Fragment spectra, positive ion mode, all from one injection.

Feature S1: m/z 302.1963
[94.9824,74] / [98.9780,89] / [101.0228,138] "C4H5O3+" / [107.0527,99] / [123.1186,69] "C9H15+" / [124.1170,62] / [126.0527,102] / [135.8307,64] / [145.0496,769] "C6H9O4+" / [147.0535,77] / [158.0062,63] / [162.0757,180] "C6H12NO4+" / [164.0219,66] / [174.0119,65] / [177.0072,93] / [179.9247,75] / [185.0320,68] / [198.1996,62] / [202.1072,999] "C9H16NO4+" / [203.1109,132] / [204.1077,69] / [209.0918,64] / [210.0241,72] / [211.0683,64] / [214.9355,66] / [220.1012,64] / [228.1269,73] / [242.1038,83]
Identity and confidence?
Ion formula probably C15H28NO5+. Estimated probability 0.79. It comes off at 0.6 min.
Ranked candidates for C15H27NO5 [M+H]+: CC1(C)CC(O)CC(C)(C)N1CCOC(=O)CCC(=O)O: 6%; CC1(C)CC(O)CC(C)(C)N1CCOC(=O)CCOC=O: 5%; other: 89%

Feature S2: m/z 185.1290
[97.9684,75] / [97.9894,42] / [98.0598,706] "C5H8NO+ (loss of C4H9NO)" / [98.9659,36] / [99.0640,198] / [100.0796,45] / [104.9570,39] / [105.9552,47] / [113.1089,37] / [113.9647,40] / [120.9069,35] / [125.0823,47] / [125.1100,81] / [126.0602,56] / [126.0910,999] "C7H12NO+ (loss of C2H5NO)" / [127.0920,40] / [141.0393,36] / [143.1292,31] / [153.9547,36] / [174.0225,40] / [182.9800,47]
Which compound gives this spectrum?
[M+H]+ of C9H16N2O2; best candidate, uncertain: N-[3-(2-oxopyrrolidin-1-yl)propyl]acetamide, CC(=O)NCCCN1CCCC1=O. This scan alone may not settle the call. Estimated probability 0.69. It comes off at 0.8 min.
Ranked candidates for C9H16N2O2 [M+H]+: N-[3-(2-oxopyrrolidin-1-yl)propyl]acetamide, CC(=O)NCCCN1CCCC1=O: 69%; other: 31%

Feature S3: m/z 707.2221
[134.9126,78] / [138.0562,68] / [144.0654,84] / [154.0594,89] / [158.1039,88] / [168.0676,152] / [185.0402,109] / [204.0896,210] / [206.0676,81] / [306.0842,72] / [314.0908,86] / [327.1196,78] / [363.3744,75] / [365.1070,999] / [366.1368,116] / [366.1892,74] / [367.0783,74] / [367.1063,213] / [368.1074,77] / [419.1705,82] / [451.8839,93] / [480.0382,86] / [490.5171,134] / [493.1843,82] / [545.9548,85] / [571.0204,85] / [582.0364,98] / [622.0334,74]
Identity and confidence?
Ion formula probably C24H44NaO22+. This scan alone may not settle the call. Estimated probability 0.78. It comes off at 0.8 min.

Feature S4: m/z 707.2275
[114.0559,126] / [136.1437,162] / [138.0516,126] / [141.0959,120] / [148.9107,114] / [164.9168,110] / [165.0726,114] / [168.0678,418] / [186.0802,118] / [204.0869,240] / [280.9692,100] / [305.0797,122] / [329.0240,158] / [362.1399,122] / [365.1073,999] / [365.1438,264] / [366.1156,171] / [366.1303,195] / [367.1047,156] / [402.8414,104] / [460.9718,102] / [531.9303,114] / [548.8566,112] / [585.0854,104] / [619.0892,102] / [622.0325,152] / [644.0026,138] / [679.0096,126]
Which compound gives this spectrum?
Ion formula probably C24H44NaO22+. This scan alone may not settle the call. Some main peaks are unassigned, so the spectrum may be mixed. It comes off at 0.9 min.

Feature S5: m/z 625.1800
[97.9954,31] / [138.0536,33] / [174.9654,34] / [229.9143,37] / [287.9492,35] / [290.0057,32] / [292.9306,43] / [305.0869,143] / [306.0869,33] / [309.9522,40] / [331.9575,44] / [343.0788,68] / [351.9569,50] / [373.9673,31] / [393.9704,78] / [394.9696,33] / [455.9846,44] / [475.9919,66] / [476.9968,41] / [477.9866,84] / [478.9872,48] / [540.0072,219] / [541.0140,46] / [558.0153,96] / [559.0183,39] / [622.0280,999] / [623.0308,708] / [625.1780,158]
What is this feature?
Ion formula C28H33O16+; adduct and structure open. Some main peaks are unassigned, so the spectrum may be mixed. It comes off at 0.9 min.

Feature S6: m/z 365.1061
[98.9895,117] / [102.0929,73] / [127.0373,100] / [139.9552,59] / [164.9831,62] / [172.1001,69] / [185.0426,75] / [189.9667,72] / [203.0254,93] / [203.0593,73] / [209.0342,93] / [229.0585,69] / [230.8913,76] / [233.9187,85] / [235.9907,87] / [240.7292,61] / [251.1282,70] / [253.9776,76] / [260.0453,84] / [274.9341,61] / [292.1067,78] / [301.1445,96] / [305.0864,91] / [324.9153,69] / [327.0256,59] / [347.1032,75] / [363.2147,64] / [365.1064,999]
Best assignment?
Ion formula probably C12H22NaO11+. This scan alone may not settle the call. It comes off at 1.1 min.

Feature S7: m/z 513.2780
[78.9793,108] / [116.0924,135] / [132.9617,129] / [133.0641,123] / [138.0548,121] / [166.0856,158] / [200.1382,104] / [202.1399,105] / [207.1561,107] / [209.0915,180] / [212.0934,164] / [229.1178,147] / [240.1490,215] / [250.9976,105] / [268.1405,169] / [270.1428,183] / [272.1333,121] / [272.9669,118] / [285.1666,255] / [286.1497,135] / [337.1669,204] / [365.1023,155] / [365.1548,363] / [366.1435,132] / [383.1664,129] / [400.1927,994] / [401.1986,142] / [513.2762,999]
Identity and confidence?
Candidate ion formulas, none certain: C20H41N4O11+ (87% of fragment height). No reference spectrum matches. It comes off at 1.2 min.

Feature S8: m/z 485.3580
[56.9419,59] / [81.0688,53] "C6H9+" / [87.8953,48] / [95.0868,61] "C7H11+" / [102.0907,999] "C5H12NO+" / [103.0917,86] / [119.0387,60] / [123.1162,209] "C9H15+" / [124.1251,63] / [128.1057,130] "C7H14NO+" / [152.0515,47] "C11H6N+" / [174.7890,49] / [185.0130,55] / [268.9485,49] / [271.1306,61] "C12H19N2O5+" / [279.0333,71] / [279.8806,50] / [302.1964,406] "C15H28NO5+" / [303.1998,77] / [303.2526,53] "C17H35O4+" / [321.0465,53] / [343.9257,48] / [355.9400,52] / [374.9194,54] / [405.1627,48] / [405.8112,53] / [424.3026,81] "C24H42NO5+ (loss of C2H7NO)" / [485.3569,912] "C26H49N2O6+ (precursor)"
Best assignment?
Ion formula probably C26H49N2O6+. Estimated probability 0.52. It comes off at 1.6 min.
Ranked candidates for C26H48N2O6 [M+H]+: CC1(C)CC(OC(=O)CCC(=O)OC2CC(C)(C)N(CCO)C(C)(C)C2)CC(C)(C)N1CCO: 40%; other: 60%

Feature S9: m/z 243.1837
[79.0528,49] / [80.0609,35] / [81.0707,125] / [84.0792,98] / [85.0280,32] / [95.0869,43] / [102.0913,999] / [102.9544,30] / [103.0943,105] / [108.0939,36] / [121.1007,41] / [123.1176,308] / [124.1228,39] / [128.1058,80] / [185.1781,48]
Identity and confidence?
Low-mass fragments fit 123.1176 C9H15+, 81.0707 C6H9+. No confident formula. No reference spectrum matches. It comes off at 1.6 min.

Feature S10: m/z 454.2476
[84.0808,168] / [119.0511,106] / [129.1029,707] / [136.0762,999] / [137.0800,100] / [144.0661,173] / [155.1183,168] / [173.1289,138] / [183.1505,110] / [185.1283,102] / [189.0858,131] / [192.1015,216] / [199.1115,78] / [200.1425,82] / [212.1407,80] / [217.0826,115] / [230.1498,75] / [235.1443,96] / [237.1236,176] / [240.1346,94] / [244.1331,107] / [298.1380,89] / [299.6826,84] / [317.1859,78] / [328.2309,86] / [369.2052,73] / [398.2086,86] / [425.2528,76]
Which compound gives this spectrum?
Low-mass fragments fit 84.0808 C5H10N+. No confident formula. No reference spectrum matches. It comes off at 2.5 min.

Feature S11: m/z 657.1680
[50.0789,107] / [84.0798,102] "C5H10N+" / [86.0987,96] / [101.0741,162] / [108.9388,105] / [126.0535,99] "C4H9NNaO2+" / [129.1059,104] / [156.0757,101] / [179.0964,93] "C5H15N4OS+" / [182.0831,116] / [214.0883,104] / [257.0951,93] / [265.0120,105] / [271.1045,127] / [305.0846,545] / [305.8510,107] / [356.9420,115] / [375.0711,641] / [376.0623,102] / [392.8932,107] / [402.0518,96] / [440.1708,108] / [452.7926,96] / [495.1007,96] / [495.1248,96] / [516.9083,104] / [651.0116,93] / [657.1647,999] "C24H34N4NaO14S+ (precursor)"
Identity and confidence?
Tentatively COc1cc(NS(=O)(=O)c2ccc(NC3OC(CO)C(OC4OC(CO)C(O)C(O)C4O)C(O)C3O)cc2)nc(OC)n1 or a related isomer (C24H34N4O14S, [M+Na]+). This ion alone may not settle the call. Estimated probability 0.69. It comes off at 3.1 min.

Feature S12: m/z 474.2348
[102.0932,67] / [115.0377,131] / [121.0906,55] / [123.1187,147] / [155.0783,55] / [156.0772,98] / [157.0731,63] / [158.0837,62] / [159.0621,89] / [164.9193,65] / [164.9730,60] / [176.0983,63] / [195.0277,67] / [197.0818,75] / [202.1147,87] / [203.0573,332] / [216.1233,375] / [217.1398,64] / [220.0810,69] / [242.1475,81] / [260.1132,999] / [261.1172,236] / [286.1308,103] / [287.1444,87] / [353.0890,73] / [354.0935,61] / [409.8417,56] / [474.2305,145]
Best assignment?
Low-mass fragments fit 123.1187 C9H15+, 102.0932 C5H12NO+. No confident formula. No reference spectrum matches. It comes off at 3.1 min.

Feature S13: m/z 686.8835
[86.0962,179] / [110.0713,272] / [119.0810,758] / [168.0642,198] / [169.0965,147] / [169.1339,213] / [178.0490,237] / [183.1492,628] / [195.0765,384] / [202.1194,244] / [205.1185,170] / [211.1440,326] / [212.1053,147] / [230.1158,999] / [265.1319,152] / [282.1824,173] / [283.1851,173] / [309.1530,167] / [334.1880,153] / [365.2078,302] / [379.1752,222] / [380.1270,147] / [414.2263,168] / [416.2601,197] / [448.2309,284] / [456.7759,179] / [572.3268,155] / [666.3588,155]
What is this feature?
Low-mass fragments fit 86.0962 C5H12N+. No confident formula. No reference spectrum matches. It comes off at 3.4 min.

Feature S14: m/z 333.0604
[128.0556,139] / [141.0877,128] / [149.0567,148] / [156.0729,132] / [158.0825,130] "C7H12NO3+" / [159.1089,134] / [170.0502,125] / [171.0783,116] / [183.0789,116] / [198.0778,116] "C9H12NO4+" / [205.1281,188] / [205.1480,123] / [211.0898,128] / [211.1129,134] / [213.1069,264] / [217.0303,152] / [226.0822,125] / [227.0816,134] "C11H12N2NaO2+" / [230.0482,159] / [240.0814,123] "C10H14N3O2S+ (loss of C2NNaO2)" / [240.1029,150] / [241.0966,139] "C12H14N2NaO2+ (loss of N2O2S)" / [242.0967,141] / [243.1640,121] / [252.0075,157] / [255.1118,116] / [283.1087,121] / [333.0602,999] "C12H14N4NaO4S+ (precursor)"
Annotation?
Ion formula probably C12H14N4NaO4S+. Likely class: Benzene and substituted derivatives. This ion alone may not settle the call. Estimated probability 0.89. It comes off at 3.9 min.

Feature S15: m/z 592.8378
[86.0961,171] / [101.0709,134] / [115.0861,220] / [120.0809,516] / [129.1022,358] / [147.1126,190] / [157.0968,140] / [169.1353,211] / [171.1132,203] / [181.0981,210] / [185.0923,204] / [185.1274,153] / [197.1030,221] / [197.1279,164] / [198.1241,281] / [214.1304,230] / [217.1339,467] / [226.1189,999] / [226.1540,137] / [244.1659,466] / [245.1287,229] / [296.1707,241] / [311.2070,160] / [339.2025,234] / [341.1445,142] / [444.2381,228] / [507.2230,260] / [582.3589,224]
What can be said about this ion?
Low-mass fragments fit 169.1353 C9H17N2O+, 115.0861 C5H11N2O+, 101.0709 C4H9N2O+, 86.0961 C5H12N+. No confident formula. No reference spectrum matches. It comes off at 4.0 min.

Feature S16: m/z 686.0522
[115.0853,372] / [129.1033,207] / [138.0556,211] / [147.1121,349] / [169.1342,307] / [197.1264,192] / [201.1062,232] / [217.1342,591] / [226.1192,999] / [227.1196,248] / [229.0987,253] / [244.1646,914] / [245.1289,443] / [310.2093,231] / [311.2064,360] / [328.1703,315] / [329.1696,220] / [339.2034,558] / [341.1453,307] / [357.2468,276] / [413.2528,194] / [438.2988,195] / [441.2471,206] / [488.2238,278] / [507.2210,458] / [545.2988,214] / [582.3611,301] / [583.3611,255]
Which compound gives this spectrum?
Low-mass fragments fit 147.1121 C6H15N2O2+, 115.0853 C5H11N2O+. No confident formula. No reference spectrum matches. It comes off at 4.1 min.

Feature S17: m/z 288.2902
[48.9055,27] / [86.0582,27] / [88.0759,213] "C4H10NO+" / [89.0810,25] / [95.0891,30] / [97.0511,29] / [100.0962,25] / [101.0693,25] / [102.0911,27] "C5H12NO+" / [105.0691,25] / [106.0871,420] "C4H12NO2+" / [107.0466,48] / [107.0872,58] "C8H11+" / [120.0560,35] / [121.1016,31] "C9H13+" / [137.0983,25] / [137.1360,30] / [177.1598,39] / [185.0943,27] / [195.1750,29] / [199.1441,26] / [203.0936,25] / [211.7680,27] / [244.2740,40] / [261.1399,26] / [270.2778,44] "C17H36NO+ (loss of H2O)" / [271.2717,43] / [288.2899,999] "C17H38NO2+ (precursor)"
What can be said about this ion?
Ion formula probably C17H38NO2+. Estimated probability 0.87. It comes off at 5.4 min.
Ranked candidates for C17H34O2 [M+NH4]+: FA 17:0, CCCCCCCCCCCCCCCCC(=O)O: 30%; Methyl hexadecanoate, CCCCCCCCCCCCCCCC(=O)OC: 17%; other: 53%

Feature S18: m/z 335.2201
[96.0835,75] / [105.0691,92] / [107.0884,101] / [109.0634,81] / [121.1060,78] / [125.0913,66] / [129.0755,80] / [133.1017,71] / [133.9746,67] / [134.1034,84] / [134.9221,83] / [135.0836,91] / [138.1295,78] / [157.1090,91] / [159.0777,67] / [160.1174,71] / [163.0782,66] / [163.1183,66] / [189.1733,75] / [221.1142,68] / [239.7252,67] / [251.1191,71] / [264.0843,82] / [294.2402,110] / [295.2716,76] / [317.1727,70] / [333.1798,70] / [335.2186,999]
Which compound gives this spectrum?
Ion formula C18H32NaO4+; adduct and structure open. This ion alone may not settle the call. It comes off at 5.9 min.

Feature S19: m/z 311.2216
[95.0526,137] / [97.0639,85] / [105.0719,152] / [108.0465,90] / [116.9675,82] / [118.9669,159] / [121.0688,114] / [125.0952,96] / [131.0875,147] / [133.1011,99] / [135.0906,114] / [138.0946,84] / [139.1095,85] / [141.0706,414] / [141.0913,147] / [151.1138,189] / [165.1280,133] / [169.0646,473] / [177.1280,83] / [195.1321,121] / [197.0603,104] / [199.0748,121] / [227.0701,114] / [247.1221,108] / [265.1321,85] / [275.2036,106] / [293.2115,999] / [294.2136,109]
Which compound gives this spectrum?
Ion formula C18H31O4+; adduct and structure open. It comes off at 6.1 min.

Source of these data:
Source: Homo sapiens
Acquired on: maXis
Sample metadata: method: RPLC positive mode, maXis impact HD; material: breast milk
Project: human breast milk metabolomics (positive mode)
